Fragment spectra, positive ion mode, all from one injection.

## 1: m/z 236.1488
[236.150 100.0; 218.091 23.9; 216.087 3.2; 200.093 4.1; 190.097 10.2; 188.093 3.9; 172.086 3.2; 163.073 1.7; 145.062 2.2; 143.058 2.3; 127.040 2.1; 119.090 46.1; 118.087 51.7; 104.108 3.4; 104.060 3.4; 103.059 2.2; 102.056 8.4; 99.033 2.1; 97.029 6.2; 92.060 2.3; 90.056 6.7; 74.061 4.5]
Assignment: Low-mass fragments fit 118.087 C5H12NO2+, 104.108 C5H14NO+, 102.056 C4H8NO2+, 90.056 C3H8NO2+, 74.061 C3H8NO+. Retention time: 88 s.

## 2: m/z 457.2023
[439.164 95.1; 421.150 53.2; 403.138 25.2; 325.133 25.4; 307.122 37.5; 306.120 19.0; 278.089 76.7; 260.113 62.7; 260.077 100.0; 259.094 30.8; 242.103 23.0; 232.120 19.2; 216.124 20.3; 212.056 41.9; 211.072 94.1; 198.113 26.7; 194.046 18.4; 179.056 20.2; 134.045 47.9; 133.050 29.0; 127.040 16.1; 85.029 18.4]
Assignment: Low-mass fragments fit 127.040 C6H7O3+, 85.029 C4H5O2+. Retention time: 88 s.

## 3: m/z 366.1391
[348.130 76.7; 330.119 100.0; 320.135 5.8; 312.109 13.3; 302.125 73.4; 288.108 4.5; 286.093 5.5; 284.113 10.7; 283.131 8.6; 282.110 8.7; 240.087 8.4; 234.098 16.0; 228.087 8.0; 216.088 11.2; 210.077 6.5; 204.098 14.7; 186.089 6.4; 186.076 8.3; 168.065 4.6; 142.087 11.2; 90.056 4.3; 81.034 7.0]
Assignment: Mass differences fit H2O to 348.130, 2 H2O to 330.119, CH2O2 + H2O to 302.125, C5H8O4 to 234.098. Low-mass fragments fit 142.087 C7H12NO2+, 81.034 C5H5O+. Retention time: 88 s.

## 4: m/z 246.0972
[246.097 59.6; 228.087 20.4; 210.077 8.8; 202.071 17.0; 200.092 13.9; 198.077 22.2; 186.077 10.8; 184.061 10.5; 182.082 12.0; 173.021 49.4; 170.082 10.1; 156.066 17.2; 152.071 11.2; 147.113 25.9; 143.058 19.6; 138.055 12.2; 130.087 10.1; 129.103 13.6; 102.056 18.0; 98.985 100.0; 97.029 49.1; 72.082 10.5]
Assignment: Mass differences fit H2O to 228.087, CH2O2 to 200.092, C2H4O2 to 186.077, CH2O2 + H2O to 182.082. Tentative composition C10H16NO6+. Another ion of the same compound would help confirm this. Confidence 0.67. Retention time: 89 s.

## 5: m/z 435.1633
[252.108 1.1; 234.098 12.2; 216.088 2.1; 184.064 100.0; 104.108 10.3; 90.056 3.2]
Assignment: Low-mass fragments fit 104.108 C5H14NO+. Ranked ion formulas (unconfirmed): C16H28N4O8P+ (100% of fragment height). Retention time: 89 s.

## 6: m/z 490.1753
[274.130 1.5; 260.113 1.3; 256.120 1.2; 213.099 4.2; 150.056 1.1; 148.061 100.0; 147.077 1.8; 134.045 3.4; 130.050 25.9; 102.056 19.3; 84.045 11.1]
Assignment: Likely magnesium adduct ion: MgC17H30N4O11+. Confidence 0.56. Retention time: 90 s.

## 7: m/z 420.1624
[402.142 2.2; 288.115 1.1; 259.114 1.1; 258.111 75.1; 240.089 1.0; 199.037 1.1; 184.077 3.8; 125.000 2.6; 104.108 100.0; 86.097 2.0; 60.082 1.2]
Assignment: Mass differences fit C6H10O5 to 258.111. Low-mass fragments fit 104.108 C5H14NO+. Often a marker: 104.108 (choline); isomers are possible. Ranked ion formulas (unconfirmed): C19H27NNaO8+ (81% of fragment height). Top candidate: [M+Na]+ of C19H27NO8. Retention time: 90 s.

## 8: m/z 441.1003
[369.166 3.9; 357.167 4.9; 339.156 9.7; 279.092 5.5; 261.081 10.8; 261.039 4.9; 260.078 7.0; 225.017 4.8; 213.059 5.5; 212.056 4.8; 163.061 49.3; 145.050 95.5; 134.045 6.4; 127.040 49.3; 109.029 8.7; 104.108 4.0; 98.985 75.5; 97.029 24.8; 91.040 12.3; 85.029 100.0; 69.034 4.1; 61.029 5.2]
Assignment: C12H26O15P+; most likely C12H25O15P as [M+H]+. No structure assigned. Confidence 0.84. Retention time: 90 s.

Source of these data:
Source given for the study: cereal vinegar sediment (food)
Mass spectrometer: Q Exactive HF-X
Sample metadata: extract: 80% methanol; material: cereal vinegar sediment; method: positive mode, HSS T3, Q Exactive HF-X
Study: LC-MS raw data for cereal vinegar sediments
Tags: cereal vinegar sediment, LC-MS
